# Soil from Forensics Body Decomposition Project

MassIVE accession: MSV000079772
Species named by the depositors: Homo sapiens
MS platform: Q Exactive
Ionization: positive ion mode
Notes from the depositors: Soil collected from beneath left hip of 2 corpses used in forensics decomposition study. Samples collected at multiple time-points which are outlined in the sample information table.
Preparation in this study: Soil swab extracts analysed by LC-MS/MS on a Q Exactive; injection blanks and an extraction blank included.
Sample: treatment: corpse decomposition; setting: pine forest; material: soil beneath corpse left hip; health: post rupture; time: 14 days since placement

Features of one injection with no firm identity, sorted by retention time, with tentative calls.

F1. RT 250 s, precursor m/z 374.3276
	374.3260=1000 = C21H44NO4+ precursor
	99.0808=763 = C6H11O+
	95.0859=548 = C7H11+
	81.0704=490 = C6H9+
	265.2522=479 = C18H33O+ (C3H11NO3 lost)
	97.1016=462 = C7H13+
	125.0961=431
	135.1168=423 = C10H15+
	121.1013=414
	109.1014=404 = C8H13+
-> Tentative composition C21H44NO4+.

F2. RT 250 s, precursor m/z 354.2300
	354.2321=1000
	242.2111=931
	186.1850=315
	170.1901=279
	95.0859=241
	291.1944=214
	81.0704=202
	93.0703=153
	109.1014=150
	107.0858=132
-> Small ions: 170.1901 C11H24N+, 109.1014 C8H13+, 107.0858 C8H11+, 95.0859 C7H11+, 93.0703 C7H9+, 81.0704 C6H9+. Formula candidates: C16H36NO5S+ 0.14.

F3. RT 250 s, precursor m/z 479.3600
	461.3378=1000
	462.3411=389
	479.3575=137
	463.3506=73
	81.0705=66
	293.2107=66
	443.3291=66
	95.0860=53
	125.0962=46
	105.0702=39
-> Small ions: 95.0860 C7H11+, 81.0705 C6H9+.

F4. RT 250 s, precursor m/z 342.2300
	342.2272=1000 = C18H32NO5+ precursor
	170.1173=613 = C9H16NO2+ (C9H16O3 lost)
	227.1274=604 = C12H19O4+ (C6H13NO lost)
	186.1487=509 = C10H20NO2+ (C8H12O3 lost)
	95.0859=496 = C7H11+
	298.2373=489 = C17H32NO3+ (CO2 lost)
	163.1115=488 = C11H15O+ (C7H17NO4 lost)
	121.1012=487
	109.1014=471 = C8H13+
	93.0703=448 = C7H9+
-> Tentative composition C18H32NO5+.

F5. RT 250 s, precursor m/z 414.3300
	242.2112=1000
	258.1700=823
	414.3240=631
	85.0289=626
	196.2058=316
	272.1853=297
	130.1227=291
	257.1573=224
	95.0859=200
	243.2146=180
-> Small ions: 130.1227 C7H16NO+, 95.0859 C7H11+, 85.0289 C4H5O2+.

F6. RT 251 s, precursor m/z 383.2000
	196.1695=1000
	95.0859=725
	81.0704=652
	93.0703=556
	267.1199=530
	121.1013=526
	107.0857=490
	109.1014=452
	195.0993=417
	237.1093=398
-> Small ions: 109.1014 C8H13+, 107.0857 C8H11+, 95.0859 C7H11+, 93.0703 C7H9+, 81.0704 C6H9+. Formula candidates: C19H31N2O4S+ 0.28.

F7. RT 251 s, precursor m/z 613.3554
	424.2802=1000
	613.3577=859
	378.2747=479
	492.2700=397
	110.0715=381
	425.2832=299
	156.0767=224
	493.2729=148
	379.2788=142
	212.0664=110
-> Small ions: 156.0767 C6H10N3O2+, 110.0715 C5H8N3+. Commonly read as 110.0715 (histidine immonium), though other structures fit. Formula candidates: C28H49N6O9+ 0.14.

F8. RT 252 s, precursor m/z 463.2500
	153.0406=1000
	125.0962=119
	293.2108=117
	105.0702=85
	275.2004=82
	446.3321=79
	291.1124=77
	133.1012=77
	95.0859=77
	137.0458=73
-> Small ions: 137.0458 C5H5N4O+, 105.0702 C8H9+, 95.0859 C7H11+.

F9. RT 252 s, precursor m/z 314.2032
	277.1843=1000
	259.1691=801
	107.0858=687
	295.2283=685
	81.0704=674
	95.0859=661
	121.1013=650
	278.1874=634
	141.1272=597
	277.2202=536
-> Small ions: 107.0858 C8H11+, 95.0859 C7H11+, 81.0704 C6H9+.

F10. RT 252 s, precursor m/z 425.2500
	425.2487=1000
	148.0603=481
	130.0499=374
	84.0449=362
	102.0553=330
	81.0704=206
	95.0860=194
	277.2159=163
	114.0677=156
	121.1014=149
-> Small ions: 130.0499 C5H8NO3+, 102.0553 C4H8NO2+, 95.0860 C7H11+, 84.0449 C4H6NO+, 81.0704 C6H9+. Commonly read as 84.0449 (glutamate or glutamine fragment), though other structures fit.

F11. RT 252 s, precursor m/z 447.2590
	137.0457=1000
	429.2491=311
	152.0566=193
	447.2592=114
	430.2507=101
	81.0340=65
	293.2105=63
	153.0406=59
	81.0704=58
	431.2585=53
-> Precursor loses H2O to 429.2491. Formula candidates: C23H43O4S2+ 0.77; C23H35N4O5+ 0.16. If right, neutral C23H42O4S2, [M+H]+. Assuming C23H43O4S2+: assigned ions: 429.2491 C23H41O3S2+, 293.2105 C18H29O3+, 153.0406 C5H13OS2+, 137.0457 C5H13S2+, 81.0704 C6H9+, 81.0340 C5H5O+.

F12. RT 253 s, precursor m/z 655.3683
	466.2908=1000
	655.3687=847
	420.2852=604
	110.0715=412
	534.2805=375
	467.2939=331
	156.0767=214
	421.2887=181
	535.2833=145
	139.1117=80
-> Small ions: 156.0767 C6H10N3O2+, 139.1117 C9H15O+, 110.0715 C5H8N3+. Commonly read as 110.0715 (histidine immonium), though other structures fit.

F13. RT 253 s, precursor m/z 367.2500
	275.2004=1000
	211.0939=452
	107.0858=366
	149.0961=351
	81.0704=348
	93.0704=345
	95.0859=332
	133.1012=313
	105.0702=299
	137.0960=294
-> Small ions: 149.0961 C10H13O+, 137.0960 C9H13O+, 107.0858 C8H11+, 105.0702 C8H9+, 95.0859 C7H11+, 93.0704 C7H9+, 81.0704 C6H9+.

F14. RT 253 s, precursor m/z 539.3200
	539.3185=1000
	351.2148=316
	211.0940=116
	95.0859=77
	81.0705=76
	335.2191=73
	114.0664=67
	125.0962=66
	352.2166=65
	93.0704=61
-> Small ions: 114.0664 C4H8N3O+, 95.0859 C7H11+, 93.0704 C7H9+, 81.0705 C6H9+.

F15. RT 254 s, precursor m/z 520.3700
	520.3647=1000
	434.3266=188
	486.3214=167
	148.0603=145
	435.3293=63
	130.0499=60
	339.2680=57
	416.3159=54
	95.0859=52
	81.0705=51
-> Small ions: 130.0499 C5H8NO3+, 95.0859 C7H11+, 81.0705 C6H9+.

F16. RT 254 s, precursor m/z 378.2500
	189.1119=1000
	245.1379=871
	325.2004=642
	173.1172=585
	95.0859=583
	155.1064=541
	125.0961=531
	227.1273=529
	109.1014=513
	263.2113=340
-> Small ions: 109.1014 C8H13+, 95.0859 C7H11+. Formula candidates: C18H36NO7+ 0.29.

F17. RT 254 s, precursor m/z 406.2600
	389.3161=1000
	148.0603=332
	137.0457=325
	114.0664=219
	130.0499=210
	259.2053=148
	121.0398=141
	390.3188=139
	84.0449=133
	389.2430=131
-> Tentative composition C23H36NO5+. This ion alone may not settle the call.

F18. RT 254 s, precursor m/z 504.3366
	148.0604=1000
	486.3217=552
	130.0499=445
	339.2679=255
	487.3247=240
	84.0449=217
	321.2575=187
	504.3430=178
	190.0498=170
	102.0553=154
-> Small ions: 130.0499 C5H8NO3+, 102.0553 C4H8NO2+, 84.0449 C4H6NO+. Commonly read as 84.0449 (glutamate or glutamine fragment), though other structures fit.

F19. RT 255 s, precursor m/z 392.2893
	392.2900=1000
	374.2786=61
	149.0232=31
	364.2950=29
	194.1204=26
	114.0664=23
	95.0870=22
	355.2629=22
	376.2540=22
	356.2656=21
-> Precursor loses H2O to 374.2786, CO to 364.2950. Small ions: 114.0664 C4H8N3O+.

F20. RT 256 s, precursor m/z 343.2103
	109.1015=1000 = C8H13+
	95.0860=922 = C7H11+
	189.1120=570 = C9H17O4+ (C9H14O2 lost)
	155.1065=526 = C9H15O2+ (C9H16O4 lost)
	125.0962=441
	137.0961=440 = C9H13O+
	93.0703=353 = C7H9+
	97.1016=298 = C7H13+
	81.0704=255 = C6H9+
	325.1999=218
-> Ion C18H31O6+, likely [M+H]+ of C18H30O6; structure open.

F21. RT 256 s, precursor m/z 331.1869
	331.1878=1000 = C18H28NaO4+ precursor
	279.1953=474 = C17H27O3+ (CHNaO lost)
	277.2162=253
	153.0909=236 = C9H13O2+ (C9H15NaO2 lost)
	81.0704=195 = C6H9+
	95.0859=194 = C7H11+
	125.0962=187
	109.1015=158 = C8H13+
	297.2067=139
	107.0858=131 = C8H11+
-> Tentative composition C18H28NaO4+. This scan alone may not settle the call.

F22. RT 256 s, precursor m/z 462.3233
	290.2111=1000 = C18H28NO2+ (C9H16O3 lost)
	291.2146=236
	462.3221=127 = C27H44NO5+ precursor
	362.2321=105 = C21H32NO4+ (C6H12O lost)
	272.2005=82 = C18H26NO+ (C9H18O4 lost)
	363.2354=30
	153.0405=22
	344.2217=22
	137.0456=20
-> Tentative composition C27H44NO5+.

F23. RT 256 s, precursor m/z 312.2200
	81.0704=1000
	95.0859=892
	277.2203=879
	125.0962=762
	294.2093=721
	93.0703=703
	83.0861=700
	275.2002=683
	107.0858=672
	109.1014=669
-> Precursor loses H2O to 294.2093. Small ions: 109.1014 C8H13+, 107.0858 C8H11+, 95.0859 C7H11+, 93.0703 C7H9+, 83.0861 C6H11+, 81.0704 C6H9+.

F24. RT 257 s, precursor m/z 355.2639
	355.2635=1000 = C24H35O2+ precursor
	228.1962=197
	107.0858=151 = C8H11+
	95.0859=150 = C7H11+
	213.1636=147 = C16H21+ (C8H14O2 lost)
	159.1167=142 = C12H15+ (C12H20O2 lost)
	81.0704=133 = C6H9+
	147.1168=124 = C11H15+
	119.0857=123 = C9H11+
	145.1011=121 = C11H13+
-> The ion is C24H35O2+.
Candidates for C24H38O4 [M+H-2H2O]+, with the chance of each: Apocholic acid, CC(CCC(=O)O)C1CCC2=C3CCC4CC(O)CCC4(C)C3CC(O)C21C: 0.33; CC(CCC(=O)O)C1CCC2C3C(O)CC4CCC=CC4(C)C3CC(O)C12C: 0.11; something else: 0.56

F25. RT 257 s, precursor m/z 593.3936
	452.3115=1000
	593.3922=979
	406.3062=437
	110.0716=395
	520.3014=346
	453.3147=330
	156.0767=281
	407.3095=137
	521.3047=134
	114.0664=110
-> Small ions: 156.0767 C6H10N3O2+, 114.0664 C4H8N3O+, 110.0716 C5H8N3+. Commonly read as 110.0716 (histidine immonium), though other structures fit.

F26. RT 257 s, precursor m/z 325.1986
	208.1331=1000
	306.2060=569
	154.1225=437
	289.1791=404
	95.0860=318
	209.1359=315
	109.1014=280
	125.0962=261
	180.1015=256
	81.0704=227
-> Precursor loses 2 H2O to 289.1791. Small ions: 109.1014 C8H13+, 95.0860 C7H11+, 81.0704 C6H9+.

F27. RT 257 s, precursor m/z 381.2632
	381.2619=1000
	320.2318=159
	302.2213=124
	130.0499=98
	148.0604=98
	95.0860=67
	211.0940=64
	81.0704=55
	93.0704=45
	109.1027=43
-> Small ions: 130.0499 C5H8NO3+, 95.0860 C7H11+, 93.0704 C7H9+, 81.0704 C6H9+.

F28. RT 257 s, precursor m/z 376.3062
	95.0859=1000 = C7H11+
	201.1484=847 = C11H21O3+ (C9H21NO2 lost)
	81.0704=779 = C6H9+
	223.1691=668
	305.2471=613 = C20H33O2+ (H9NO3 lost)
	189.1119=580 = C9H17O4+ (C11H25NO lost)
	183.1379=554 = C11H19O2+ (C9H23NO3 lost)
	121.1013=536
	109.1014=456 = C8H13+
	147.1168=407 = C11H15+
-> Ion C20H42NO5+, likely [M+NH4]+ of C20H38O5; structure open.

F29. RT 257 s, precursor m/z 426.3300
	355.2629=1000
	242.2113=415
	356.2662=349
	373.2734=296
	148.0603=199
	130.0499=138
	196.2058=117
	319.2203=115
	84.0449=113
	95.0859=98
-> Small ions: 130.0499 C5H8NO3+, 95.0859 C7H11+, 84.0449 C4H6NO+.

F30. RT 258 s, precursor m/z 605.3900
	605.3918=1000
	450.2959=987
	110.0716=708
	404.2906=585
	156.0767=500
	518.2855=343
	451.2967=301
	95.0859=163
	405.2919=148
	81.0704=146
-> Small ions: 156.0767 C6H10N3O2+, 110.0716 C5H8N3+, 95.0859 C7H11+, 81.0704 C6H9+. Commonly read as 110.0716 (histidine immonium), though other structures fit.
